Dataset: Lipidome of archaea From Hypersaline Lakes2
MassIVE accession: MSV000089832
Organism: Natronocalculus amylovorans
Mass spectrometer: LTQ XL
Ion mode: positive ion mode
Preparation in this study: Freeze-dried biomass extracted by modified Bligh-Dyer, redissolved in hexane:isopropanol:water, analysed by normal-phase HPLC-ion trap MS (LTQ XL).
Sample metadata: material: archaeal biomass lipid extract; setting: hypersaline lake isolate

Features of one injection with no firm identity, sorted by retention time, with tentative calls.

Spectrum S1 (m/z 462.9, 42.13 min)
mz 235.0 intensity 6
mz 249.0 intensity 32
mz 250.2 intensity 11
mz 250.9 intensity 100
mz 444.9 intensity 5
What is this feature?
Reads as inorganic or metal-containing ion. (p = 0.65)

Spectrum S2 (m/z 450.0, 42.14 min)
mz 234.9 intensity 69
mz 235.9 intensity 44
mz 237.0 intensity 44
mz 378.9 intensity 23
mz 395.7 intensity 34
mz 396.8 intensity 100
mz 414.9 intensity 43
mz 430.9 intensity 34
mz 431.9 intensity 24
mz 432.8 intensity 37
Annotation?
Reads as inorganic or metal-containing ion. (p = 0.65)

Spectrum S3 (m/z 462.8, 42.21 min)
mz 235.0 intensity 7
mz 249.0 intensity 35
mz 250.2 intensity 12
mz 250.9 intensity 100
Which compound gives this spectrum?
Reads as inorganic or metal-containing ion. (p = 0.65)

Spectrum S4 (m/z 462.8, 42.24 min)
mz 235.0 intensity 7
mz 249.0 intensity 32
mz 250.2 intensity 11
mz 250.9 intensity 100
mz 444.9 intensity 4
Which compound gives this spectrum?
Reads as inorganic or metal-containing ion. (p = 0.65)

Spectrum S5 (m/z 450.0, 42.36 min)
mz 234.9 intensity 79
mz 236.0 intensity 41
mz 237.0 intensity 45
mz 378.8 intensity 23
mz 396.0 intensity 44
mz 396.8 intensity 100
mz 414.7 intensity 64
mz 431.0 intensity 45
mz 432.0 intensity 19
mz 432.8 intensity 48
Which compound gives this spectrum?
Reads as inorganic or metal-containing ion. (p = 0.65)

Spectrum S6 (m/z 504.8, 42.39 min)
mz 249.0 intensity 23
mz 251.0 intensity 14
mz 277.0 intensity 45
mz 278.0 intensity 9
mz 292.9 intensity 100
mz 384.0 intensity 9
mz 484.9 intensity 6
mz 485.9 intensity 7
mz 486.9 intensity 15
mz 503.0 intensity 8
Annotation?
Reads as inorganic or metal-containing ion. (p = 0.65)

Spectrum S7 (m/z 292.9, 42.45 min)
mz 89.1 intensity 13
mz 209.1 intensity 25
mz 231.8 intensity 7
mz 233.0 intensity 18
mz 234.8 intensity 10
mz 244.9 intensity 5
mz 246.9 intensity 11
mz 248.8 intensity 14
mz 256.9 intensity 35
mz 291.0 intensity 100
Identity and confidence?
Reads as inorganic or metal-containing ion. (p = 0.65)

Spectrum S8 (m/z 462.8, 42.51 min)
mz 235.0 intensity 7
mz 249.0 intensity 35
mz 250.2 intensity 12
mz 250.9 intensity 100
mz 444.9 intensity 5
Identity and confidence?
Reads as inorganic or metal-containing ion. (p = 0.65)

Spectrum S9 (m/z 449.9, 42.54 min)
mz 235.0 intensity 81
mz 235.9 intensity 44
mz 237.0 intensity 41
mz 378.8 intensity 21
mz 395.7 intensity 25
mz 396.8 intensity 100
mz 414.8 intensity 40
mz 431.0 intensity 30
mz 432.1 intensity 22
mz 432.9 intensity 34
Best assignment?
Reads as inorganic or metal-containing ion. (p = 0.65)

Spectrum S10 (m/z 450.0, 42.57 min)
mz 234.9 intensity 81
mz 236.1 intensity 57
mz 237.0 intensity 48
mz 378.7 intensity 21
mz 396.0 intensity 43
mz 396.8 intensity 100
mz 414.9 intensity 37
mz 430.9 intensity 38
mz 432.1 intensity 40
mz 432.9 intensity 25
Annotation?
Reads as inorganic or metal-containing ion. (p = 0.65)

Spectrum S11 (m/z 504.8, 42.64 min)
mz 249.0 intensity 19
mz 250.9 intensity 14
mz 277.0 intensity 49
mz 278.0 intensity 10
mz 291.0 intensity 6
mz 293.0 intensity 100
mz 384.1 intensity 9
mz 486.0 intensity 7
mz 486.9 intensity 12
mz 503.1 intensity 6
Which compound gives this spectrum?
Reads as inorganic or metal-containing ion. (p = 0.65)

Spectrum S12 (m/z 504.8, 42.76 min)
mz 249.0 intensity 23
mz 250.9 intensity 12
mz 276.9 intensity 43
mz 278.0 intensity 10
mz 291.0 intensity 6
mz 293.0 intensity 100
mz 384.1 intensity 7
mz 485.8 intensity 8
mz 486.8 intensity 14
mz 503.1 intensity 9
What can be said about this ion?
Reads as inorganic or metal-containing ion. (p = 0.65)

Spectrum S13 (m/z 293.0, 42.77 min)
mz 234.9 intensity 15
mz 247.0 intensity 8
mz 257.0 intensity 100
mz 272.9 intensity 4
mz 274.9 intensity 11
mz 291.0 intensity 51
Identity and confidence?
Reads as inorganic or metal-containing ion. (p = 0.65)

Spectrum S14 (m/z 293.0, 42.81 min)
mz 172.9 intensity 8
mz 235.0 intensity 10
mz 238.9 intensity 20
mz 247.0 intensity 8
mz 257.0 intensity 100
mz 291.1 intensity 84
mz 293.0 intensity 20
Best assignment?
Reads as inorganic or metal-containing ion. (p = 0.65)

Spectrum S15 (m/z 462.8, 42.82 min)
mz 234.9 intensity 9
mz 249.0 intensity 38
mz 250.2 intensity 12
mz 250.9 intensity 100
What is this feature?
Reads as inorganic or metal-containing ion. (p = 0.65)

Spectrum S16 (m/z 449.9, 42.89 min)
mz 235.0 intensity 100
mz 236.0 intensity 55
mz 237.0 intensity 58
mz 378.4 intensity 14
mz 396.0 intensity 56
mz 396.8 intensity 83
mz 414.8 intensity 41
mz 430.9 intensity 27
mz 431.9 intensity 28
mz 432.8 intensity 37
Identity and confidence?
Reads as inorganic or metal-containing ion. (p = 0.65)

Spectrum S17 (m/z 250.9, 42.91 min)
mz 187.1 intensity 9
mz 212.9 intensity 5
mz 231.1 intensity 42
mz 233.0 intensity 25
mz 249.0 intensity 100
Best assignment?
Reads as inorganic or metal-containing ion. (p = 0.65)

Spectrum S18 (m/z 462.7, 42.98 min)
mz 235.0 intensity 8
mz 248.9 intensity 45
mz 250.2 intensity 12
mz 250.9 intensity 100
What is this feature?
Reads as inorganic or metal-containing ion. (p = 0.65)

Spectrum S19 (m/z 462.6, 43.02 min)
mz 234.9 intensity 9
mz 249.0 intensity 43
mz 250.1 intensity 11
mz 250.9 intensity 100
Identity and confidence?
Reads as inorganic or metal-containing ion. (p = 0.65)

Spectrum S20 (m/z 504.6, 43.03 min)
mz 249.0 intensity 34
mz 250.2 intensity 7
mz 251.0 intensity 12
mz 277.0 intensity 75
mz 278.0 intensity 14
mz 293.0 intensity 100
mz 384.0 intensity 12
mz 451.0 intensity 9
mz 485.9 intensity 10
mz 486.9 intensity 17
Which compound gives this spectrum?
Reads as inorganic or metal-containing ion. (p = 0.65)

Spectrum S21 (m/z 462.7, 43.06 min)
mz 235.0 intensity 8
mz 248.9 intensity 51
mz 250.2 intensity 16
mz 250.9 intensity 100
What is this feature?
Reads as inorganic or metal-containing ion. (p = 0.65)

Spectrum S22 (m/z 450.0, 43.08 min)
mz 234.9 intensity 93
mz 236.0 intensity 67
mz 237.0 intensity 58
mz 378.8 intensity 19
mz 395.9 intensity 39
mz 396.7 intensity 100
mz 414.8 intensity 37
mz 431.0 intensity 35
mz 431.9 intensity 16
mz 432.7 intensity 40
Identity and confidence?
Reads as inorganic or metal-containing ion. (p = 0.65)

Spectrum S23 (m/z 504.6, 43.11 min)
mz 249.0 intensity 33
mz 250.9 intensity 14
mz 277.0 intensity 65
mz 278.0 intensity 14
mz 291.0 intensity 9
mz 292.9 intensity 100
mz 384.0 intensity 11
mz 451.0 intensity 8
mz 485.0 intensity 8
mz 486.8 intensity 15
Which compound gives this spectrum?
Reads as inorganic or metal-containing ion. (p = 0.65)

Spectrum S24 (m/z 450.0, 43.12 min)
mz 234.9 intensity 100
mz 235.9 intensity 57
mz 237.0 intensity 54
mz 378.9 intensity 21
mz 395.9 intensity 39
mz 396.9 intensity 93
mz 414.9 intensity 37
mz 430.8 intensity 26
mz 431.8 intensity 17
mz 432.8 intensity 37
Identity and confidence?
Reads as inorganic or metal-containing ion. (p = 0.65)

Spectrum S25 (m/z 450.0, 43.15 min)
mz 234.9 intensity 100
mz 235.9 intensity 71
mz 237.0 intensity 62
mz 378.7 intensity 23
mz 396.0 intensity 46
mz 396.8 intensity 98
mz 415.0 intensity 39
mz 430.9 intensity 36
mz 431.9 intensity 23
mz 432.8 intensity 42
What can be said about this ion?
Reads as inorganic or metal-containing ion. (p = 0.65)

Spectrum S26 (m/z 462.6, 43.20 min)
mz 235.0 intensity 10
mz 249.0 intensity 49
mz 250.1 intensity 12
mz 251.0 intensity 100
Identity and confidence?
Reads as inorganic or metal-containing ion. (p = 0.65)

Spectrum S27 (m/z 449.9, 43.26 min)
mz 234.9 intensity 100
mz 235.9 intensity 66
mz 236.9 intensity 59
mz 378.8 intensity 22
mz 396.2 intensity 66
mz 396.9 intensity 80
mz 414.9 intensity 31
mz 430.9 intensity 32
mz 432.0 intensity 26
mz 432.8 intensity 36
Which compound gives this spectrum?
Reads as inorganic or metal-containing ion. (p = 0.65)

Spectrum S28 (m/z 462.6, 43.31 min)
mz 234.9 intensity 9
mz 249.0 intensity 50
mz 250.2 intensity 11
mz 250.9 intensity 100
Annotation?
Reads as inorganic or metal-containing ion. (p = 0.65)

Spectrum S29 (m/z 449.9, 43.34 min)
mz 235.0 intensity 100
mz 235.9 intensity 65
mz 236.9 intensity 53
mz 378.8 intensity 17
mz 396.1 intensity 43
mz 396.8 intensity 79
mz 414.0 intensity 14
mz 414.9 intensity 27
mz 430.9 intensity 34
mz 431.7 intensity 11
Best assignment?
Reads as inorganic or metal-containing ion. (p = 0.65)

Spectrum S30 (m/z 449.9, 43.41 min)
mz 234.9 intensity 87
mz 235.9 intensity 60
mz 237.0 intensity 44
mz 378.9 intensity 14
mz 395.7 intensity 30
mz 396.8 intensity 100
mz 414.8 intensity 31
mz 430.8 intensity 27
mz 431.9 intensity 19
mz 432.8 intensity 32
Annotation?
Reads as inorganic or metal-containing ion. (p = 0.65)

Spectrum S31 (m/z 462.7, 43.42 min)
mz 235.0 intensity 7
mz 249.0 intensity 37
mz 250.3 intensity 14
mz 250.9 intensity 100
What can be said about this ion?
Reads as inorganic or metal-containing ion. (p = 0.65)

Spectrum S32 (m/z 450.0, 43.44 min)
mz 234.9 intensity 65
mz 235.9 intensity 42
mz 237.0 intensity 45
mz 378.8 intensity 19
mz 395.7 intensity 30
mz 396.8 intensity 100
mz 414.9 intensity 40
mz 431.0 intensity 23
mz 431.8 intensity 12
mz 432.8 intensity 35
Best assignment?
Reads as inorganic or metal-containing ion. (p = 0.65)

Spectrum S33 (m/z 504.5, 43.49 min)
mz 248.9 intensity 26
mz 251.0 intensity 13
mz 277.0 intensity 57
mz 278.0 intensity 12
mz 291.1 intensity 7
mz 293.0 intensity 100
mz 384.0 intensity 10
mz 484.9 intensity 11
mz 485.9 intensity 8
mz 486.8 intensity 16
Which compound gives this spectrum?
Reads as inorganic or metal-containing ion. (p = 0.65)

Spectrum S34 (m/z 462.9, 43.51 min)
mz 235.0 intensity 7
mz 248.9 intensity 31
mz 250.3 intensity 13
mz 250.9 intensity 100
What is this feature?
Reads as inorganic or metal-containing ion. (p = 0.65)
